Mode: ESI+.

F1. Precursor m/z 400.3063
45.0428 3
57.0722 16
73.0270 9
77.0365 12
89.0612 21
93.0716 19
107.0495 2
119.0489 2
121.0636 11 C8H9O+
133.0918 23
165.0926 14
191.1742 9
271.1535 100 C14H23O5+ (piece *c1ccc(OCCOCCOCCOCCO)cc1)
383.2734 7
Best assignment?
Likely Triton X-45(n=4), CC(C)(C)CC(C)(C)c1ccc(OCCOCCOCCOCCO)cc1 (C22H38O5, [M+NH4]+). This scan alone may not settle the call. (p = 0.74). tR 437 s.
Ranked candidates for C22H38O5 [M+NH4]+: Triton X-45(n=4), CC(C)(C)CC(C)(C)c1ccc(OCCOCCOCCOCCO)cc1, p=74%; other, p=26%

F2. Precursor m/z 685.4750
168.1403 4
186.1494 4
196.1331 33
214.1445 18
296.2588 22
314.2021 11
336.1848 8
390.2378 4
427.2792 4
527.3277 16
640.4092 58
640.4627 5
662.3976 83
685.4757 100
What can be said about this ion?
Ion formula probably C35H65N4O9+. tR 438 s.

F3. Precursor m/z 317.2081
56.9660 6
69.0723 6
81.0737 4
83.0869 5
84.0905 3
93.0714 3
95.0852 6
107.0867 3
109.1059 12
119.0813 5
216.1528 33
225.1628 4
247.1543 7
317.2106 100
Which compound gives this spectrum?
Composition C18H30NaO3+; not identified further. Another ion of the same compound would help confirm this. tR 439 s.

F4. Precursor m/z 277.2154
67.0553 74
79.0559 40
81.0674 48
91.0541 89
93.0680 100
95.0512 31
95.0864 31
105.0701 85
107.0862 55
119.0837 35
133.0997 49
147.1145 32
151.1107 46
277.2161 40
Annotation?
Composition C18H29O2+; not identified further. This scan alone may not settle the call. tR 439 s.

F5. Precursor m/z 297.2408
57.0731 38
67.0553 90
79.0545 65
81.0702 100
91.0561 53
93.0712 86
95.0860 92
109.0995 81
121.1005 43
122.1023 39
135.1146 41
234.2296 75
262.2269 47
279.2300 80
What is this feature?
Composition C18H33O3+; not identified further. tR 439 s.

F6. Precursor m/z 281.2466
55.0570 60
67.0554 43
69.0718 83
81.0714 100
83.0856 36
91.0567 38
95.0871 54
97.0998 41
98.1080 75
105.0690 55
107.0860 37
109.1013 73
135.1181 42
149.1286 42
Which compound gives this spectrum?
Composition C18H33O2+; not identified further. Some main peaks are unassigned, so the spectrum may be mixed. tR 440 s.

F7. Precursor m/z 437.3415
95.0855 10 C7H11+
107.0844 10 C8H11+
121.1015 13 C9H13+
145.1006 12 C11H13+
147.1166 11 C11H15+
149.1352 11
159.1172 18 C12H15+
189.1625 19 C14H21+
201.1644 17 C15H21+
203.1796 15 C15H23+
215.1810 38 C16H23+
327.2321 12 C22H31O2+
391.3324 58
437.3419 100 C30H45O2+ precursor
What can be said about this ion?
Composition C30H45O2+; not identified further. (p = 1.00). tR 440 s.

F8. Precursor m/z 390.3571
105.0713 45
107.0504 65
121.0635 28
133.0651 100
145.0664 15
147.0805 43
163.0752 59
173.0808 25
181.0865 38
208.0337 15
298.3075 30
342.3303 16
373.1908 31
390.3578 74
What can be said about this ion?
No confident formula. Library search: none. tR 441 s.

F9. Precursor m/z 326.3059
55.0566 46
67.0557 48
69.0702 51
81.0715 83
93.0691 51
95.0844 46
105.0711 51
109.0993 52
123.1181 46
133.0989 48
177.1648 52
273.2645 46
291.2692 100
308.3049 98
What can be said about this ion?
Composition C20H40NO2+; not identified further. tR 441 s.

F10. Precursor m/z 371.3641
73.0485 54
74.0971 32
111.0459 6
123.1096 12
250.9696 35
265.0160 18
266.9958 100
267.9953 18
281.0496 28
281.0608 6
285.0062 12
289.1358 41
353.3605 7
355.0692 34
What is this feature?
Fragments with one fitting formula: 74.0971 C4H12N+. No confident formula. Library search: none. tR 441 s.

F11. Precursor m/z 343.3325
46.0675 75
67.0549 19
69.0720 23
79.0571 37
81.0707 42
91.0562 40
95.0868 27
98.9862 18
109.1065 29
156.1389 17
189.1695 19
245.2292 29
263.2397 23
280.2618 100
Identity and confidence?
Composition C20H43N2O2+; not identified further. Another ion of the same compound would help confirm this. Some main peaks are unassigned, so the spectrum may be mixed. tR 442 s.

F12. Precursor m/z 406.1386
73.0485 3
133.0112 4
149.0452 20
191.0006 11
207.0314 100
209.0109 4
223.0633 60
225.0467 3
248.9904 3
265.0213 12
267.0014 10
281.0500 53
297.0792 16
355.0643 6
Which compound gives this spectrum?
Likely siloxane background ion. (p = 0.95). tR 442 s.

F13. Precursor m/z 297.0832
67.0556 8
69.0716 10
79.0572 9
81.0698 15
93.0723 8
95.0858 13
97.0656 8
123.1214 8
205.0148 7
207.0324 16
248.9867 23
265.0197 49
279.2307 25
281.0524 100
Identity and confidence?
Fragments with one fitting formula: 97.0656 C6H9O+, 95.0858 C7H11+, 81.0698 C6H9+. No confident formula. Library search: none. tR 443 s.

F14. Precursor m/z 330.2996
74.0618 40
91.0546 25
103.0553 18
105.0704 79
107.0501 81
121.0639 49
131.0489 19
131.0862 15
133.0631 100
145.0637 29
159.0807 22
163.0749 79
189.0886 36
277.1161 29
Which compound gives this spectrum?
Ion formula probably C19H40NO3+. tR 443 s.

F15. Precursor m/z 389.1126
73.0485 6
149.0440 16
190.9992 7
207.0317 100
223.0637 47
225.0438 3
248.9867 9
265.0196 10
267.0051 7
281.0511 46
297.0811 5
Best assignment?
Likely siloxane background ion. (p = 0.95). tR 443 s.

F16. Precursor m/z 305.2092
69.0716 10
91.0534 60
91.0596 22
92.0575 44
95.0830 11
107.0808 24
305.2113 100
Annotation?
Ion formula probably C19H29O3+. This scan alone may not settle the call. tR 443 s.

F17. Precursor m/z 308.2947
55.0578 35
67.0559 51
69.0713 50
79.0558 33
81.0705 95 C6H9+
83.0865 52 C6H11+
91.0553 29 C7H7+
93.0715 29
95.0865 100 C7H11+
109.1006 62 C8H13+
133.1007 30 C10H13+
273.2551 66
291.2668 60 C20H35O+ (NH3 lost)
308.2953 45 C20H38NO+ precursor
Annotation?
Likely formula C20H37NO ([M+H]+, ion C20H38NO+). (p = 0.86). tR 443 s.

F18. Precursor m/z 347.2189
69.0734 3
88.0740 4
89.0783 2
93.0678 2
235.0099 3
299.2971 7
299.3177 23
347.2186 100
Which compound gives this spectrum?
Composition C19H32NaO4+; not identified further. Another ion of the same compound would help confirm this. tR 443 s.

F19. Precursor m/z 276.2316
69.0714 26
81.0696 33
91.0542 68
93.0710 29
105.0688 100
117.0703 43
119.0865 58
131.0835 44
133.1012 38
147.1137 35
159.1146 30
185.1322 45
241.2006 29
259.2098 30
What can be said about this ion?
Ion formula probably C18H30NO+. This scan alone may not settle the call. tR 444 s.

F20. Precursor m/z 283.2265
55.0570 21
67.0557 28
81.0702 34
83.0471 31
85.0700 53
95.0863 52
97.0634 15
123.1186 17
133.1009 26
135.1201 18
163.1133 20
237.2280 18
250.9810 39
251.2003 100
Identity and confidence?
Likely formula C17H30O3 ([M+H]+, ion C17H31O3+). Some main peaks are unassigned, so the spectrum may be mixed. tR 444 s.

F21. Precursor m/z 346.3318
56.0508 2
57.0743 3
58.0672 2
67.0563 1
71.0909 3
88.0763 11 C4H10NO+
98.9852 5
105.0675 2
118.0863 5 C5H12NO2+
120.0815 3
122.0792 5
136.9218 5
298.3111 52 C19H40NO+ (CH4O2 lost)
346.3289 100 C20H44NO3+ precursor
Which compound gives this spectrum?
Tentatively N,N-bis(2-hydroxyethyl)hexadecan-1-amine oxide, CCCCCCCCCCCCCCCC[N+]([O-])(CCO)CCO or a related isomer (C20H43NO3, [M+H]+). This scan alone may not settle the call. (p = 0.55). tR 444 s.
Ranked candidates for C20H43NO3 [M+H]+: N,N-bis(2-hydroxyethyl)hexadecan-1-amine oxide, CCCCCCCCCCCCCCCC[N+]([O-])(CCO)CCO, p=55%; other, p=45%

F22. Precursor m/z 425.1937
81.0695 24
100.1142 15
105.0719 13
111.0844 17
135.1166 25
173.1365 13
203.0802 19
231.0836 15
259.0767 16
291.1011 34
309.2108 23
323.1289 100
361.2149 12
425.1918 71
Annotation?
Fragments with one fitting formula: 135.1166 C10H15+, 81.0695 C6H9+. No confident formula. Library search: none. tR 445 s.

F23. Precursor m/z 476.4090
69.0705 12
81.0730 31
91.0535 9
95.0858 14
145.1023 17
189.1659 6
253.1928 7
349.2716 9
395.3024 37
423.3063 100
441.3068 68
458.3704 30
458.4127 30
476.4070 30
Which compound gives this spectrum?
Fragments with one fitting formula: 145.1023 C11H13+, 95.0858 C7H11+, 69.0705 C5H9+. No confident formula. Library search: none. tR 445 s.

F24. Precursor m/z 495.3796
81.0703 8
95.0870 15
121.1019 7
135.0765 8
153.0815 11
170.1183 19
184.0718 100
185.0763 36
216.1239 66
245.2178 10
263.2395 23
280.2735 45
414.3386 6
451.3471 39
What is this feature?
Fragments with one fitting formula: 170.1183 C9H16NO2+, 121.1019 C9H13+, 81.0703 C6H9+. No confident formula. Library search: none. tR 445 s.

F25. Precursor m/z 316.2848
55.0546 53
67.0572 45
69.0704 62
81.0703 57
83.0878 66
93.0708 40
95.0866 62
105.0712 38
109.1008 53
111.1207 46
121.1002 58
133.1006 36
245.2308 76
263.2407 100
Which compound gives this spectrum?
Ion formula probably C18H38NO3+. tR 446 s.

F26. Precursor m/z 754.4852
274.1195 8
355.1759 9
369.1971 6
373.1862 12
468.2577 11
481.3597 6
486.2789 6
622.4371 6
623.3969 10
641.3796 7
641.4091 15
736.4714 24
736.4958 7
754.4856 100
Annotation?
Neutral losses: H2O to 736.4714. Candidate ion formulas, none certain: C39H68N3O11+ (score 0.23, explains 91%). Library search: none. tR 447 s.

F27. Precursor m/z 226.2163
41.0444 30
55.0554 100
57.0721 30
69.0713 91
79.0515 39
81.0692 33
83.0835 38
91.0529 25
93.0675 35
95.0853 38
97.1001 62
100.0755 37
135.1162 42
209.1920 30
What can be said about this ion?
Composition C14H28NO+; not identified further. This scan alone may not settle the call. tR 447 s.

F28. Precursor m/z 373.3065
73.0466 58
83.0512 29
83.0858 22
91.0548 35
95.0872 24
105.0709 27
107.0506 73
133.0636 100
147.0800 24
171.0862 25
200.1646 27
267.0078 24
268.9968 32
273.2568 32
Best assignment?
Fragments with one fitting formula: 105.0709 C8H9+, 91.0548 C7H7+, 83.0858 C6H11+. Often a marker: 91.0548 (benzyl or tropylium); isomers are possible. No confident formula. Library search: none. tR 447 s.

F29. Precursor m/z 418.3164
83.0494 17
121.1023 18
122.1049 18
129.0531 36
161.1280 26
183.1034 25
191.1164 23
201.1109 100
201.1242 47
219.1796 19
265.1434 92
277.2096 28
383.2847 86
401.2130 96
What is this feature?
Ion formula probably C22H44NO6+. Some main peaks are unassigned, so the spectrum may be mixed. tR 448 s.

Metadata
Source given for the study: unidentified soil organisms
Mass spectrometer: TripleTOF 5600
Study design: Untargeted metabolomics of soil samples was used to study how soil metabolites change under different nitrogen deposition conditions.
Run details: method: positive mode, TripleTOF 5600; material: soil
Data set: Nitrogen deposition soil samples
Tags: untargeted soil metabolomics
